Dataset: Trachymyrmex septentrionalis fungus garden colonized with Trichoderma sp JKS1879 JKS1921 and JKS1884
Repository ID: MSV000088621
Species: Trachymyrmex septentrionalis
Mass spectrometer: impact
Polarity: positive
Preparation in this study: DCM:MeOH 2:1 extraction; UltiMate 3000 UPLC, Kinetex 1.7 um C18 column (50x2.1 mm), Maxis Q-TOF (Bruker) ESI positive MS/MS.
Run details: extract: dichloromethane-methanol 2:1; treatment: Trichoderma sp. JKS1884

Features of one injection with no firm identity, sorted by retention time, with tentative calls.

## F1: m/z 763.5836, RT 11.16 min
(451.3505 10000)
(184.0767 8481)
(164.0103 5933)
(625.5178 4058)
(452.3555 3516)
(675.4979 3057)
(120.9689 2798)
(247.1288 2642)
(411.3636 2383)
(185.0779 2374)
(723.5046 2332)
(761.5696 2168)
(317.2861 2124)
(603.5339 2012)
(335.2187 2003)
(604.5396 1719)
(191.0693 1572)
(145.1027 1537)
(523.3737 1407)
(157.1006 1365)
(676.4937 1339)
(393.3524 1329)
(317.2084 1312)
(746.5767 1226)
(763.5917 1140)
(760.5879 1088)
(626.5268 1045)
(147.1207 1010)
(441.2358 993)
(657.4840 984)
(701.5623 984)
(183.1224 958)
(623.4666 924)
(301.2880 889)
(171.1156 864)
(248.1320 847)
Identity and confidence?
Low-mass fragments fit 145.1027 C11H13+.

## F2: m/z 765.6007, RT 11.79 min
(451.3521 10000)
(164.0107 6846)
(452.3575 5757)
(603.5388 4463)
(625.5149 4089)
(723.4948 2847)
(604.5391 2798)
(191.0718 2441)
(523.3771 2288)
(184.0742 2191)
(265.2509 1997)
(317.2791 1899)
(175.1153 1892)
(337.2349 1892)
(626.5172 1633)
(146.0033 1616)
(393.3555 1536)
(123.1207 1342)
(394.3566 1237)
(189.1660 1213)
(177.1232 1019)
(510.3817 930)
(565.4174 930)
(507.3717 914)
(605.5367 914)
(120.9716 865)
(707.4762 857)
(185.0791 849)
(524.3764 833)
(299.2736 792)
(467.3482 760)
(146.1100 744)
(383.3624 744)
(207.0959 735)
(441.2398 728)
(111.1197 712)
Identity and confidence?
Ion formula probably C47H82NaO6+.

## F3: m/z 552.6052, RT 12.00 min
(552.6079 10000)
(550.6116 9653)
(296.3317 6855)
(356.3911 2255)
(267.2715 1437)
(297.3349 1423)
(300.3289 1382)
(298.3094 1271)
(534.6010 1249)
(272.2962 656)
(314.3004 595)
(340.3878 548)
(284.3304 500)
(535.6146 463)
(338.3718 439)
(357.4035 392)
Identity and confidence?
Ion formula probably C37H78NO+. Estimated probability 0.56.
Peak formulas, by exact mass: 267.2715 C18H35O+ | 272.2962 C17H38NO+ | 296.3317 C20H42N+ | 300.3289 C19H42NO+ | 356.3911 C23H50NO+ | 534.6010 C37H76N+ | 552.6079 precursor

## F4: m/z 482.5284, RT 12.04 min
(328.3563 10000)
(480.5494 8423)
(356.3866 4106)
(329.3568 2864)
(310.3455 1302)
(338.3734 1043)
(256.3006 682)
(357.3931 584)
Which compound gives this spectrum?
Ion formula C32H68NO+; adduct and structure open. This scan alone may not settle the call.

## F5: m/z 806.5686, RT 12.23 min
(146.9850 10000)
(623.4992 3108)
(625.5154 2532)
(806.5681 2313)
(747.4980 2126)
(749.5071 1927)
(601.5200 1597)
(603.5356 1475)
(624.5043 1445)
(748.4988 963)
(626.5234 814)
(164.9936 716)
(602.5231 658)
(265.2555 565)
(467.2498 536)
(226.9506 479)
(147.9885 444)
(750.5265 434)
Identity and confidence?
Tentatively the lipid PC 38:6 (C46H80NO8P, [M+H]+). Estimated probability 0.62.
Peak formulas, by exact mass: 146.9850 C4H4O4P+ | 265.2555 C18H33O+ | 601.5200 C39H69O4+ | 603.5356 C39H71O4+ | 747.4980 C43H72O8P+ | 749.5071 C42H72NO8P+• | 806.5681 precursor
